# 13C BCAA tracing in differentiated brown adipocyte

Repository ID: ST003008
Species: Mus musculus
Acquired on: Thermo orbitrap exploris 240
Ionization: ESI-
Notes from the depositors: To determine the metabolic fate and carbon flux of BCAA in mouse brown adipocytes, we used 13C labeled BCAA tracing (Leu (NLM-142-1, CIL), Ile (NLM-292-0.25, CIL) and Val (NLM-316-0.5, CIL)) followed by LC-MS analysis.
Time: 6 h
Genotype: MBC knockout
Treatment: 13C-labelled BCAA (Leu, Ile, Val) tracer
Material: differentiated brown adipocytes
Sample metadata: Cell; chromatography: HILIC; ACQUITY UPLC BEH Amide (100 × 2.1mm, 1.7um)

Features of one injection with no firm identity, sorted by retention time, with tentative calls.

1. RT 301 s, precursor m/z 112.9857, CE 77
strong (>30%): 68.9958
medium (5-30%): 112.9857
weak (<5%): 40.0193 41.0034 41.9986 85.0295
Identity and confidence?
Likely Trifluoroacetic acid, O=C(O)C(F)(F)F (C2HF3O2, [M-H]-).
Structure candidates for C2HF3O2 [M-H]-, most likely first: 0.82 Trifluoroacetic acid, O=C(O)C(F)(F)F; 0.18 other
Peaks: 112.9857 C2F3O2- (precursor); 68.9958 CF3- (loss of CO2)

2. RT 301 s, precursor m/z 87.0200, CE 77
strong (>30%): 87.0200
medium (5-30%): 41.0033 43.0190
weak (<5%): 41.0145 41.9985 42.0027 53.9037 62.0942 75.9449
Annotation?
The ion is C2H3N2O2-.

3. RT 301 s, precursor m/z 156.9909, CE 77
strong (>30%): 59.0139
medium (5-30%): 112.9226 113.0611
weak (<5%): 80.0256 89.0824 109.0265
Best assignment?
Mass differences fit H3PO4 to 59.0139. Fragments with one fitting formula: 59.0139 C2H3O2-. No confident formula. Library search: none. The spectrum may be mixed.
